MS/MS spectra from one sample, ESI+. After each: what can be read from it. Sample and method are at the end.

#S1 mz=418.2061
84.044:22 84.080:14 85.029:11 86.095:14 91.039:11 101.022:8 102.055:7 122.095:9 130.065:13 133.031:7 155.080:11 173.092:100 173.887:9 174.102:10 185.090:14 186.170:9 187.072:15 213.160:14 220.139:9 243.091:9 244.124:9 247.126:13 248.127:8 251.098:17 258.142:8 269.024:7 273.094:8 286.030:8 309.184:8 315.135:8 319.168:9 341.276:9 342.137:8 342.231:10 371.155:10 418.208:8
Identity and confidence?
Low-mass fragments fit 130.065 C9H8N+, 102.055 C4H8NO2+, 91.039 C3H7O3+, 86.095 C5H12N+, 85.029 C4H5O2+, 84.080 C5H10N+. No formula scored well. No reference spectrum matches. tR 0.9 min.

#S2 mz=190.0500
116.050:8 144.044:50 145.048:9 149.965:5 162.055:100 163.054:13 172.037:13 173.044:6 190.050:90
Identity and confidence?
Likely Kynurenic acid, O=C(O)c1cc(=O)c2ccccc2[nH]1 (C10H7NO3, [M+H]+). Class: Quinolines and derivatives. (p = 0.78). tR 1.4 min.
Peak formulas, by exact mass: m/z 190.050 precursor; m/z 162.055 C9H8NO2+ (CO lost); m/z 144.044 C9H6NO+ (CH2O2 lost); m/z 116.050 C8H6N+ (C2H2O3 lost)
Possible structures for C10H7NO3 [M+H]+ (probability): Kynurenic acid, O=C(O)c1cc(=O)c2ccccc2[nH]1, p=78%; 8-hydroxy-2-quinolinecarboxylic acid, O=C(O)c1ccc2cccc(O)c2n1, p=5%; not listed, p=17%

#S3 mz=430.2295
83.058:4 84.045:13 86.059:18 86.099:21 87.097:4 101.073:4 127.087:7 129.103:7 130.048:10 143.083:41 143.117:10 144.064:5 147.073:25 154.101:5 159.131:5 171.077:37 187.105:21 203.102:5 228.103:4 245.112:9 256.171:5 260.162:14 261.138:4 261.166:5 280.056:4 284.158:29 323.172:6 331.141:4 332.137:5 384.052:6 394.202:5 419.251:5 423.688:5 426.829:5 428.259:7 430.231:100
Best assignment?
Ion formula probably C18H32N5O7+. (p = 0.58). tR 0.6 min.
Peak formulas, by exact mass: m/z 430.231 precursor; m/z 331.141 C16H19N4O4+ (C2H13NO3 lost); m/z 323.172 C15H23N4O4+; m/z 284.158 C13H22N3O4+; m/z 245.112 C10H17N2O5+; m/z 203.102 C8H15N2O4+; m/z 171.077 C7H11N2O3+; m/z 143.117 C7H15N2O+; m/z 127.087 C6H11N2O+; m/z 86.059 C4H8NO+; m/z 84.045 C4H6NO+

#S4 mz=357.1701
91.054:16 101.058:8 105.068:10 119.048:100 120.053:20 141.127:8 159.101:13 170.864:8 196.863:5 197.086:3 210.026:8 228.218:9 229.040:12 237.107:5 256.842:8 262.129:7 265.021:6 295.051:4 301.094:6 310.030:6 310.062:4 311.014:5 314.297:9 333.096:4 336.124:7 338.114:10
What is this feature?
Ion formula probably C21H25O5+. (p = 0.63). tR 4.2 min.
Peak formulas, by exact mass: m/z 159.101 C8H15O3+; m/z 141.127 C9H17O+; m/z 119.048 C8H7O+; m/z 101.058 C5H9O2+; m/z 91.054 C7H7+

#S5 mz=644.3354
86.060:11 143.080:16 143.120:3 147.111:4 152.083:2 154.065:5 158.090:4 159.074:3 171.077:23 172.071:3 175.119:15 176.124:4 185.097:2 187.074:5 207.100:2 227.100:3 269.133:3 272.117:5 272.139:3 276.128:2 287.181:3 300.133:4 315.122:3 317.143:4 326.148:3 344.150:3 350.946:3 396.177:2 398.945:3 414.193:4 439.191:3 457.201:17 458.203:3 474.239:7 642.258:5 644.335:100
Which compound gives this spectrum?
Low-mass fragments fit 86.060 C4H8NO+. No formula scored well. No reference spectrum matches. tR 0.7 min.

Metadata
Organism listed for the study: Homo sapiens
MS platform: maXis
Preparation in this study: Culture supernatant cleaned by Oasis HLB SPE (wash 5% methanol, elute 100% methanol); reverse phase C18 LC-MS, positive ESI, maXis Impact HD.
Extract: SPE, 100% methanol elution
Medium: brain heart infusion broth
Setting: aerobic
Method: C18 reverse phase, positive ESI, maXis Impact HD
Material: culture supernatant
Strain: Escherichia coli MS 119-7
Project: HMP cultures full set
